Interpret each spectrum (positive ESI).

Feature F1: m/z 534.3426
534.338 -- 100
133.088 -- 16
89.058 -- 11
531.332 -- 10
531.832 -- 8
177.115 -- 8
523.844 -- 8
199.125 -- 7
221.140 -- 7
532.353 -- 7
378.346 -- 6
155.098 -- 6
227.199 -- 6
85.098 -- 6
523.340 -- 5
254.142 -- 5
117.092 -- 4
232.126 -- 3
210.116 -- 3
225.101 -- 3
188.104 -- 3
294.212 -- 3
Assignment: No annotation. RT 361 s.

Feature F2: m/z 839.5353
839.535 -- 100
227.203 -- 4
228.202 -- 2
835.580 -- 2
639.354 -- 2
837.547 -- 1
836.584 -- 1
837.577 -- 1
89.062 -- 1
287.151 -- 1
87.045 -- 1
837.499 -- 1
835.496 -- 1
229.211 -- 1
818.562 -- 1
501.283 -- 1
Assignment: Ion formula probably C40H80NaO16+. This ion alone may not settle the call. RT 364 s.

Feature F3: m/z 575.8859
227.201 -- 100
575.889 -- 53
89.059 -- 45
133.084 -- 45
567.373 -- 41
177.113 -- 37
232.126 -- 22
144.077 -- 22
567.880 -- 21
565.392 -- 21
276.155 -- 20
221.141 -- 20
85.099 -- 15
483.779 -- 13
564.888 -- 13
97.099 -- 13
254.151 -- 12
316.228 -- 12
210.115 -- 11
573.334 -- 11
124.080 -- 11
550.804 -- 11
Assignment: Fragments with one fitting formula: 144.077 C5H10N3O2+. RT 361 s.

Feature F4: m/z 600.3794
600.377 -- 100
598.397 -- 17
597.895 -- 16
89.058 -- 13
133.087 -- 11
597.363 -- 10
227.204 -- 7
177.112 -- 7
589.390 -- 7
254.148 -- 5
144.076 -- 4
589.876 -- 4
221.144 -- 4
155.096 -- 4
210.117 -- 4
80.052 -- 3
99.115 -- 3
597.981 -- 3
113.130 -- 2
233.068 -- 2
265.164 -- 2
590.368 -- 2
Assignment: Fragments with one fitting formula: 144.076 C5H10N3O2+, 133.087 C6H13O3+. Possible markers: 133.087 (polyethylene glycol unit). RT 361 s.

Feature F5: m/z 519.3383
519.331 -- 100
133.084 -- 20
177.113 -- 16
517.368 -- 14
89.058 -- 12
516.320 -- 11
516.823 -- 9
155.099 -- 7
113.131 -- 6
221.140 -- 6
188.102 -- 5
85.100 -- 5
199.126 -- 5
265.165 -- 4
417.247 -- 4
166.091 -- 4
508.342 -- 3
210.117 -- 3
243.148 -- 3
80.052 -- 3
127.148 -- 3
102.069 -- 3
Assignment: Fragments with one fitting formula: 127.148 C9H19+. RT 376 s.

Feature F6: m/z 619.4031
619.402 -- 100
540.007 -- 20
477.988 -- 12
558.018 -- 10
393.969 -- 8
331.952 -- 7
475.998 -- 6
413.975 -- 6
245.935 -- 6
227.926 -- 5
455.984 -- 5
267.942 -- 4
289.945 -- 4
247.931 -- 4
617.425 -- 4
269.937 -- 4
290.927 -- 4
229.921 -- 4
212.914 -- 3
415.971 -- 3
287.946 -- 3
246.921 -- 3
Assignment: Ion formula probably C30H60NaO11+. This scan alone may not settle the call. RT 367 s.

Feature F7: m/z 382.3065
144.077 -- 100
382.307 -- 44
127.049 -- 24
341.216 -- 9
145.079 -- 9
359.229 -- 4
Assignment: Ion formula probably C21H40N3O3+. This scan alone may not settle the call. RT 359 s.
Annotated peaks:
144.077: C5H10N3O2+
382.307: precursor

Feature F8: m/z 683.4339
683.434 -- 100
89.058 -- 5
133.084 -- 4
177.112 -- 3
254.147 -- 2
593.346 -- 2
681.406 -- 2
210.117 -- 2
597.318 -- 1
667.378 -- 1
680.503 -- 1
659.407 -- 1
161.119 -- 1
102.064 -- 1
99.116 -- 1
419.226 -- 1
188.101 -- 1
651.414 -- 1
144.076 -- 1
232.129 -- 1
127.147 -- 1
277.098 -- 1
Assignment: Ion formula probably C37H63O11+. This scan alone may not settle the call. RT 374 s.

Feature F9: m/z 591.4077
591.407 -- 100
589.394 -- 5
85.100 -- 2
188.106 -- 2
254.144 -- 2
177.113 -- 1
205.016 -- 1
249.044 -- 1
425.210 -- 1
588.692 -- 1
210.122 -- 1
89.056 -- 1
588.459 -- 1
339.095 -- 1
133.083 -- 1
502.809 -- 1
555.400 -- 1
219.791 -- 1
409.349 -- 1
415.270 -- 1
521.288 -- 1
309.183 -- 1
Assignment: Composition C29H60NaO10+; not identified further. This ion alone may not settle the call. RT 364 s.

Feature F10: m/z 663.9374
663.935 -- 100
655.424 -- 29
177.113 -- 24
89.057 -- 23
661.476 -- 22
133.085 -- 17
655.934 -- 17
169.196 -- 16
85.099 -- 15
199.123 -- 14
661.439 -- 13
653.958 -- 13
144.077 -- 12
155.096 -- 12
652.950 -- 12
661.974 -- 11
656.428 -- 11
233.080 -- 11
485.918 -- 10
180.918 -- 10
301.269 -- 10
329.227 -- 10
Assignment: Fragments with one fitting formula: 144.077 C5H10N3O2+. RT 358 s.

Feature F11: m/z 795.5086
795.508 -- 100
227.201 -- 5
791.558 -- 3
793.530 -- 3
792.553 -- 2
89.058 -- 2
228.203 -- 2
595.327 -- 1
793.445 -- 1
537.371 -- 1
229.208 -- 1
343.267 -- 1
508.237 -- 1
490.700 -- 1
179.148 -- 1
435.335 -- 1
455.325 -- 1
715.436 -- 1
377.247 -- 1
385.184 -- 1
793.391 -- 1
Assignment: Composition C38H76NaO15+; not identified further. This ion alone may not settle the call. RT 365 s.

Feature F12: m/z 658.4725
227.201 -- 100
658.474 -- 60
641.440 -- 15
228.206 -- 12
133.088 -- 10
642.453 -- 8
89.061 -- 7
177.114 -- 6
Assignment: Ion formula probably C32H68NO12+. This scan alone may not settle the call. RT 366 s.
Annotated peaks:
89.061: C4H9O2+
227.201: C14H27O2+
658.474: precursor

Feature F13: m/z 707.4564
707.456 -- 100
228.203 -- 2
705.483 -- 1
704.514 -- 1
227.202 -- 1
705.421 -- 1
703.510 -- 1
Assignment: Ion formula probably C34H68NaO13+. This scan alone may not settle the call. RT 365 s.

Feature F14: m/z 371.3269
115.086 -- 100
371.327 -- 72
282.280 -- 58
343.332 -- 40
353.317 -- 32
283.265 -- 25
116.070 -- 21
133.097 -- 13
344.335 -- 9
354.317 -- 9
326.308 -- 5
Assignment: Ion formula probably C21H43N2O3+. This scan alone may not settle the call. RT 376 s.
Annotated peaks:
115.086: C5H11N2O+
116.070: C5H10NO2+
133.097: C5H13N2O2+
282.280: C18H36NO+ (C3H7NO2 lost)
343.332: C20H43N2O2+ (CO lost)
353.317: C21H41N2O2+ (H2O lost)
371.327: precursor

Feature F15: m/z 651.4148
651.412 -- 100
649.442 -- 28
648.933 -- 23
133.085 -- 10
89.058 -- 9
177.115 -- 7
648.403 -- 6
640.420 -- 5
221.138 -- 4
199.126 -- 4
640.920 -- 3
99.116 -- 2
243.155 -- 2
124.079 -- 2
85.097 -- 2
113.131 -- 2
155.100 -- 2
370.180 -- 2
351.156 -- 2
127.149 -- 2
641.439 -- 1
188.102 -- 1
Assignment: Fragments with one fitting formula: 127.149 C9H19+, 99.116 C7H15+. RT 373 s.

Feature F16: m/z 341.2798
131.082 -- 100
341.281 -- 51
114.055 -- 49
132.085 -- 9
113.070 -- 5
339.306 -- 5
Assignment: C19H37N2O3+; most likely C19H36N2O3 as [M+H]+. No structure assigned. This scan alone may not settle the call. RT 363 s.
Annotated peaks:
114.055: C5H8NO2+
131.082: C5H11N2O2+
341.281: precursor

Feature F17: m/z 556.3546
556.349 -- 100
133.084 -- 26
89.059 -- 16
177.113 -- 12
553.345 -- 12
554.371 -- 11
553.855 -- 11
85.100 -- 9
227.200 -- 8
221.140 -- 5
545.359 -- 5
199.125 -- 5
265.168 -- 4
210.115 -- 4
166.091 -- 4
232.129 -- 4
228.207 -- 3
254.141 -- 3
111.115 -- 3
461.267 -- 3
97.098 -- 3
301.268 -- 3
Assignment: Unknown. RT 361 s.

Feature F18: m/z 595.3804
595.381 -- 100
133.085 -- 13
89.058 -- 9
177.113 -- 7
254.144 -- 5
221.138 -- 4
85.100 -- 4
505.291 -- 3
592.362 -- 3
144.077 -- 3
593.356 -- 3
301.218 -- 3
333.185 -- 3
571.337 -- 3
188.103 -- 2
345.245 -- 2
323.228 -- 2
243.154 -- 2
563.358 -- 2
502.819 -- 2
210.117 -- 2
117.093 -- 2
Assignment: Ion formula probably C31H56NaO9+. This ion alone may not settle the call. RT 376 s.

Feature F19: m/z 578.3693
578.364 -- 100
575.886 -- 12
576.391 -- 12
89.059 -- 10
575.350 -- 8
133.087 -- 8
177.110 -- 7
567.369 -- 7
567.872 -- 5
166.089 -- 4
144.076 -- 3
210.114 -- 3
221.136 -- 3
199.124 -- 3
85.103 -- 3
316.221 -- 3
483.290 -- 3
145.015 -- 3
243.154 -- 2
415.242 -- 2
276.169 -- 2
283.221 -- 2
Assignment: Fragments with one fitting formula: 144.076 C5H10N3O2+. RT 359 s.

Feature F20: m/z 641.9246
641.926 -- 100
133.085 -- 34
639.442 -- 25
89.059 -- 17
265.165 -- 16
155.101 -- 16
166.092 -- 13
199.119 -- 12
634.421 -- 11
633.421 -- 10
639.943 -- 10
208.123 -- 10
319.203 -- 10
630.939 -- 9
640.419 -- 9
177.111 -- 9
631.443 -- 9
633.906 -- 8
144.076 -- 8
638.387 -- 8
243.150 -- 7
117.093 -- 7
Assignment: No confident match or formula. RT 358 s.

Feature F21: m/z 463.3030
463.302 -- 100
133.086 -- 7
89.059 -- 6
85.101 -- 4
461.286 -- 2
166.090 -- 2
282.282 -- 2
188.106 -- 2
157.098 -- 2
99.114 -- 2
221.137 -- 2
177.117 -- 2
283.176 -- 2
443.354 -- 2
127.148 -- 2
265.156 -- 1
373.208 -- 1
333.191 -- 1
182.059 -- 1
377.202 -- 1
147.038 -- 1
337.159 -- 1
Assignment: Ion formula probably C25H44NaO6+. This ion alone may not settle the call. RT 377 s.

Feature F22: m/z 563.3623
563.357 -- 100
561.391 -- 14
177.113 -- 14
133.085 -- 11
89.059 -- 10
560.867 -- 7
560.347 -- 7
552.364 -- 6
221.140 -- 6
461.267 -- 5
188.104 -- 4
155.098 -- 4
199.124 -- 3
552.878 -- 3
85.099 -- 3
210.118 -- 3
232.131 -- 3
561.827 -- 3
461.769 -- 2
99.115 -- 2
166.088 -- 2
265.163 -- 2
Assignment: Unknown. RT 378 s.
